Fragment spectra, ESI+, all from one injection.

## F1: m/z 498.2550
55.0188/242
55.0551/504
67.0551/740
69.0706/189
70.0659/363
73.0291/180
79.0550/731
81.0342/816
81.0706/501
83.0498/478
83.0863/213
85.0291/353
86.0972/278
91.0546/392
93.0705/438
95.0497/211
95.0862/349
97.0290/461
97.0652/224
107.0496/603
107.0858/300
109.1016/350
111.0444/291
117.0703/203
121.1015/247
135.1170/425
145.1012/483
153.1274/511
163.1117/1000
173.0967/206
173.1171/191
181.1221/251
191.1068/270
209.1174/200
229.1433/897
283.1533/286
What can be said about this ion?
Tentative composition C21H40NO12+. Collision energy 27.5.
Peak formulas, by exact mass: m/z 229.1433 C12H21O4+; m/z 209.1174 C12H17O3+; m/z 191.1068 C12H15O2+; m/z 181.1221 C11H17O2+; m/z 173.1171 C9H17O3+; m/z 173.0967 C12H13O+; m/z 163.1117 C11H15O+; m/z 153.1274 C10H17O+; m/z 145.1012 C11H13+; m/z 135.1170 C10H15+; m/z 121.1015 C9H13+; m/z 117.0703 C9H9+; m/z 111.0444 C6H7O2+; m/z 109.1016 C8H13+; m/z 107.0858 C8H11+; m/z 107.0496 C7H7O+; m/z 97.0652 C6H9O+; m/z 97.0290 C5H5O2+; m/z 95.0862 C7H11+; m/z 95.0497 C6H7O+; m/z 93.0705 C7H9+; m/z 91.0546 C7H7+; m/z 85.0291 C4H5O2+; m/z 83.0863 C6H11+; m/z 83.0498 C5H7O+; m/z 81.0706 C6H9+; m/z 81.0342 C5H5O+; m/z 79.0550 C6H7+; m/z 73.0291 C3H5O2+; m/z 69.0706 C5H9+; m/z 67.0551 C5H7+; m/z 55.0551 C4H7+; m/z 55.0188 C3H3O+

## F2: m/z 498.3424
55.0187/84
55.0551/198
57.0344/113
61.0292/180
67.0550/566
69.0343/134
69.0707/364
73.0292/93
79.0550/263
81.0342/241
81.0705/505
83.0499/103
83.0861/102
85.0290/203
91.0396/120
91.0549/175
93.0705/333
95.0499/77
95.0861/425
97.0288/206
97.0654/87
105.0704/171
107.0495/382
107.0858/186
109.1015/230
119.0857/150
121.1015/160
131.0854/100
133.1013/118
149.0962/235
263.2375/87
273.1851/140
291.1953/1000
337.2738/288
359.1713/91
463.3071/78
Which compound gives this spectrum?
C27H48NO7+; most likely C27H44O7 as [M+NH4]+. No structure assigned. Collision energy 27.5.
Peak formulas, by exact mass: m/z 463.3071 C27H43O6+ (loss of H2O + NH3); m/z 337.2738 C21H37O3+ (loss of C6H11NO4); m/z 291.1953 C18H27O3+; m/z 273.1851 C18H25O2+; m/z 263.2375 C18H31O+; m/z 149.0962 C10H13O+; m/z 133.1013 C10H13+; m/z 131.0854 C10H11+; m/z 121.1015 C9H13+; m/z 119.0857 C9H11+; m/z 109.1015 C8H13+; m/z 107.0858 C8H11+; m/z 107.0495 C7H7O+; m/z 105.0704 C8H9+; m/z 97.0654 C6H9O+; m/z 97.0288 C5H5O2+; m/z 95.0861 C7H11+; m/z 95.0499 C6H7O+; m/z 93.0705 C7H9+; m/z 91.0549 C7H7+; m/z 91.0396 C3H7O3+; m/z 85.0290 C4H5O2+; m/z 83.0861 C6H11+; m/z 83.0499 C5H7O+; m/z 81.0705 C6H9+; m/z 81.0342 C5H5O+; m/z 79.0550 C6H7+; m/z 73.0292 C3H5O2+; m/z 69.0707 C5H9+; m/z 69.0343 C4H5O+; m/z 67.0550 C5H7+; m/z 61.0292 C2H5O2+; m/z 57.0344 C3H5O+; m/z 55.0551 C4H7+; m/z 55.0187 C3H3O+

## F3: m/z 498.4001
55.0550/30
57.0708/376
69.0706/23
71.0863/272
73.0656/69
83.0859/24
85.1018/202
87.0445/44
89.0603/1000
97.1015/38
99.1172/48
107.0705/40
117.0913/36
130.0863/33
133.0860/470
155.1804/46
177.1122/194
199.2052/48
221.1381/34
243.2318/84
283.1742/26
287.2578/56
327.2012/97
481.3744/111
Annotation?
[M+NH4]+ of C25H52O8; a weak lead is CCCCCCCCCCCOCCOCCOCCOCCOCCOCCOCCO or something close to it. Class: Organooxygen compounds. Collision energy 27.5.
Chance of each structure for C25H52O8 [M+NH4]+: 0.30 CCCCCCCCCCOCC(C)OCCOCCOCCOCCOCCOCCO; 0.12 CCCCCCCCCCCOCCOCCOCCOCCOCCOCCOCCO; 0.58 other
Peak formulas, by exact mass: m/z 481.3744 C25H53O8+ (loss of NH3); m/z 327.2012 C14H31O8+ (loss of C11H25N); m/z 243.2318 C15H31O2+; m/z 199.2052 C13H27O+; m/z 177.1122 C8H17O4+; m/z 155.1804 C11H23+; m/z 133.0860 C6H13O3+; m/z 107.0705 C4H11O3+; m/z 99.1172 C7H15+; m/z 89.0603 C4H9O2+; m/z 87.0445 C4H7O2+; m/z 85.1018 C6H13+; m/z 73.0656 C4H9O+; m/z 71.0863 C5H11+; m/z 57.0708 C4H9+

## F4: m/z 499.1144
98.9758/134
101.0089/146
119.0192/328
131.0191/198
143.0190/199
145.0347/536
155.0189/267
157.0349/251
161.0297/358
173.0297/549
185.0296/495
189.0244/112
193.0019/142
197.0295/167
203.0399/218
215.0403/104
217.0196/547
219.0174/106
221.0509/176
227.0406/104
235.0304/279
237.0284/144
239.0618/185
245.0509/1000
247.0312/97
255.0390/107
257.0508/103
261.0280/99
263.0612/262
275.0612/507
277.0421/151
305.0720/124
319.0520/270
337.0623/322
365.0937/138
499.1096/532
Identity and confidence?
Neutral losses: C6H10O5 to 337.0623, C6H12O6 to 319.0520. Tentative formulas, best first: C22H24N2NaO8S+ 0.11. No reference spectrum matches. Collision energy 27.5.

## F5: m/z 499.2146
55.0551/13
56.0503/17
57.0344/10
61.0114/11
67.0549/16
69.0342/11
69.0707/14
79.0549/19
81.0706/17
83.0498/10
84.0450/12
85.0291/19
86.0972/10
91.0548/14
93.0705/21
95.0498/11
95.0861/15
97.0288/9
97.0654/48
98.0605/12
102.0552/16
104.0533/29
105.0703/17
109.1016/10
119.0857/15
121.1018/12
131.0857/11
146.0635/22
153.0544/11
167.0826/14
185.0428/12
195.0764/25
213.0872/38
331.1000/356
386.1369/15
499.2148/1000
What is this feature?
Low-mass fragments fit 97.0654 C6H9O+, 93.0705 C7H9+, 85.0291 C4H5O2+, 79.0549 C6H7+. Formula: undetermined. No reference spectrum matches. Collision energy 27.5.

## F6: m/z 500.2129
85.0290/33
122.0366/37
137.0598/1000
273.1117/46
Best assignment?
[M+NH4]+ of C23H30O11; a weak lead is COc1cc(C(CO)C(O)c2ccc(OC3OC(CO)C(O)C(O)C3O)c(OC)c2)ccc1O or something close to it. Collision energy 27.5.
Chance of each structure for C23H30O11 [M+NH4]+: 0.12 Hovetrichoside A, COc1cc(C(CO)C(OC2OC(CO)C(O)C(O)C2O)c2ccc(O)c(OC)c2)ccc1O; 0.11 COc1cc(C(CO)C(O)c2ccc(OC3OC(CO)C(O)C(O)C3O)c(OC)c2)ccc1O; 0.77 other
Peak formulas, by exact mass: m/z 137.0598 C8H9O2+

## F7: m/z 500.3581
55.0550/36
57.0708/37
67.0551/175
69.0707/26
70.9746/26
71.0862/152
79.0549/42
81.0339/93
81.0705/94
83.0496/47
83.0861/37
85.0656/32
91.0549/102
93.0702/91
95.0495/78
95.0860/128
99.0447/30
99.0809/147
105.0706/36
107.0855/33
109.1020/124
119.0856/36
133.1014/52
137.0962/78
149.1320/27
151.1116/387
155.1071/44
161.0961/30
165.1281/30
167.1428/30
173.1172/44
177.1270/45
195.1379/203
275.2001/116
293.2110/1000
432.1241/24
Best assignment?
Tentative composition C27H50NO7+. Collision energy 27.5.
Peak formulas, by exact mass: m/z 293.2110 C18H29O3+; m/z 195.1379 C12H19O2+; m/z 177.1270 C12H17O+; m/z 173.1172 C9H17O3+; m/z 155.1071 C9H15O2+; m/z 151.1116 C10H15O+; m/z 137.0962 C9H13O+; m/z 133.1014 C10H13+; m/z 109.1020 C8H13+; m/z 99.0809 C6H11O+; m/z 95.0860 C7H11+; m/z 95.0495 C6H7O+; m/z 93.0702 C7H9+; m/z 91.0549 C7H7+; m/z 83.0496 C5H7O+; m/z 81.0705 C6H9+; m/z 81.0339 C5H5O+; m/z 79.0549 C6H7+; m/z 71.0862 C5H11+; m/z 67.0551 C5H7+

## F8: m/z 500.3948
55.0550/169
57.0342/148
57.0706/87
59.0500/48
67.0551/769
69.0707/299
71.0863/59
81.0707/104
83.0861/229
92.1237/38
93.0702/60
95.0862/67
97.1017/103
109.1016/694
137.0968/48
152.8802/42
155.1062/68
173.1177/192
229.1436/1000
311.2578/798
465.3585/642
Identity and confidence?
C28H54NO6+; most likely C28H50O6 as [M+NH4]+. No structure assigned. Class: Glycerolipids. Collision energy 27.5.
Peak formulas, by exact mass: m/z 465.3585 C28H49O5+ (loss of H2O + NH3); m/z 229.1436 C12H21O4+; m/z 173.1177 C9H17O3+; m/z 155.1062 C9H15O2+; m/z 137.0968 C9H13O+; m/z 109.1016 C8H13+; m/z 97.1017 C7H13+; m/z 95.0862 C7H11+; m/z 93.0702 C7H9+; m/z 83.0861 C6H11+; m/z 81.0707 C6H9+; m/z 71.0863 C5H11+; m/z 69.0707 C5H9+; m/z 67.0551 C5H7+; m/z 59.0500 C3H7O+; m/z 57.0706 C4H9+; m/z 57.0342 C3H5O+; m/z 55.0550 C4H7+

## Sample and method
Organism listed for the study: Hydrangea macrophylla
Instrument: Q Exactive
Data set: Reference metabolome of Hydrangea macrophylla, several tissues, redundant spectra removed
